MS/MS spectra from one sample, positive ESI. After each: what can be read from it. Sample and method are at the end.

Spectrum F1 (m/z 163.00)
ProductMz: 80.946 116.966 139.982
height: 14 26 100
Reads as inorganic or metal-containing ion. (p = 0.80). It comes off at 141 s.

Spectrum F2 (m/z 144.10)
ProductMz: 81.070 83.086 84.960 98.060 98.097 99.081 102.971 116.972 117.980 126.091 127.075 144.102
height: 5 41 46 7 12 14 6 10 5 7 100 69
Low-mass fragments fit 127.075 C7H11O2+, 126.091 C7H12NO+, 98.060 C5H8NO+. It comes off at 141 s.

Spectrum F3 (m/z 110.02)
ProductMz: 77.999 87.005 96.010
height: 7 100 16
Likely magnesium adduct ion: MgC2H4N3O+. (p = 0.92). It comes off at 142 s.

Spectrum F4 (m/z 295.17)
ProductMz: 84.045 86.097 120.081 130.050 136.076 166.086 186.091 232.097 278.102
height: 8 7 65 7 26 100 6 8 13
Low-mass fragments fit 120.081 C8H10N+, 86.097 C5H12N+, 84.045 C4H6NO+. It comes off at 143 s.

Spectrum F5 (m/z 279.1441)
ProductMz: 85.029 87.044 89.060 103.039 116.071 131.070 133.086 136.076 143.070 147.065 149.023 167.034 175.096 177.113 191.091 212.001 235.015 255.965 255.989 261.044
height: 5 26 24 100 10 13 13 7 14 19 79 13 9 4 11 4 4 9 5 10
Low-mass fragments fit 147.065 C6H11O4+, 136.076 C8H10NO+, 133.086 C6H13O3+, 131.070 C6H11O3+, 116.071 C5H10NO2+, 103.039 C4H7O3+, 89.060 C4H9O2+, 87.044 C4H7O2+. It comes off at 144 s.

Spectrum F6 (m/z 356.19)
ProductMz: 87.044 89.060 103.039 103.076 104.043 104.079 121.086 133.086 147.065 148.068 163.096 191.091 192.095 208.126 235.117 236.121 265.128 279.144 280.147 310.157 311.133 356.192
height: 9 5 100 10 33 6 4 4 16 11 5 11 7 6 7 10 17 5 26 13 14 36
Low-mass fragments fit 103.076 C5H11O2+, 103.039 C4H7O3+, 87.044 C4H7O2+. It comes off at 145 s.

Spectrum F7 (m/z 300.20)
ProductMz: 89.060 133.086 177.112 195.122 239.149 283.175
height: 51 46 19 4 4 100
Low-mass fragments fit 89.060 C4H9O2+. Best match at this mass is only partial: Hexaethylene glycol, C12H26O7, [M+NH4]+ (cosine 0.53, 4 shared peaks). It comes off at 145 s.

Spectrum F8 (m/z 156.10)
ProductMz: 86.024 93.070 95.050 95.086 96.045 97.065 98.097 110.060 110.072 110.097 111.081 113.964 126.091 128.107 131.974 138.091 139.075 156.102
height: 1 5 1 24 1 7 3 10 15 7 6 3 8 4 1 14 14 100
Low-mass fragments fit 138.091 C8H12NO+, 128.107 C7H14NO+, 126.091 C7H12NO+, 110.072 C5H8N3+, 110.060 C6H8NO+. It comes off at 146 s.

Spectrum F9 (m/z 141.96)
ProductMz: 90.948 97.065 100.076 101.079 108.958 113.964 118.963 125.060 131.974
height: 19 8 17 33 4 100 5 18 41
Reads as inorganic or metal-containing ion. (p = 0.80). It comes off at 147 s.

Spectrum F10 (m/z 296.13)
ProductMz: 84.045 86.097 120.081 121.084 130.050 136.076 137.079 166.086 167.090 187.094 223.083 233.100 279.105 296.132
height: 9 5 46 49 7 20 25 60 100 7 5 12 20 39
Low-mass fragments fit 136.076 C8H10NO+, 130.050 C5H8NO3+, 120.081 C8H10N+, 86.097 C5H12N+, 84.045 C4H6NO+. It comes off at 147 s.

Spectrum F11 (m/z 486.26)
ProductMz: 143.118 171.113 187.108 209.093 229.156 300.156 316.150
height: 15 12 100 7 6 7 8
Low-mass fragments fit 171.113 C8H15N2O2+, 143.118 C7H15N2O+. It comes off at 147 s.

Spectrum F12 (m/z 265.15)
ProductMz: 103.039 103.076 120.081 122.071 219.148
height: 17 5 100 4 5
Low-mass fragments fit 120.081 C8H10N+. It comes off at 148 s.

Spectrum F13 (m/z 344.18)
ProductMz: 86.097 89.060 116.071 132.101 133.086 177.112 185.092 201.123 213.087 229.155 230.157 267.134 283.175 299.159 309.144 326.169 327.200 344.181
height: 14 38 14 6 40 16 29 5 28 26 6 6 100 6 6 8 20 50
Low-mass fragments fit 133.086 C6H13O3+, 116.071 C5H10NO2+, 89.060 C4H9O2+, 86.097 C5H12N+. It comes off at 148 s.

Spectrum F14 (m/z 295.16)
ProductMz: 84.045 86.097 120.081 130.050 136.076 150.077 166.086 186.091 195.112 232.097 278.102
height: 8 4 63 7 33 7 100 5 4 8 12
Low-mass fragments fit 136.076 C8H10NO+, 130.050 C5H8NO3+, 120.081 C8H10N+, 84.045 C4H6NO+. It comes off at 149 s.

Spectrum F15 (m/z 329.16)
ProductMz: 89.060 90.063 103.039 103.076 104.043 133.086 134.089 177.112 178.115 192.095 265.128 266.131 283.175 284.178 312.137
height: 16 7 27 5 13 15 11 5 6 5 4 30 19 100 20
Low-mass fragments fit 133.086 C6H13O3+, 103.076 C5H11O2+, 103.039 C4H7O3+, 89.060 C4H9O2+. It comes off at 150 s.

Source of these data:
Source: Homo sapiens
Mass spectrometer: Q Exactive
This injection: method: Q Exactive; material: feces
Data set: AMG SeedGrant
Tags: fecal, American gut, uk gut
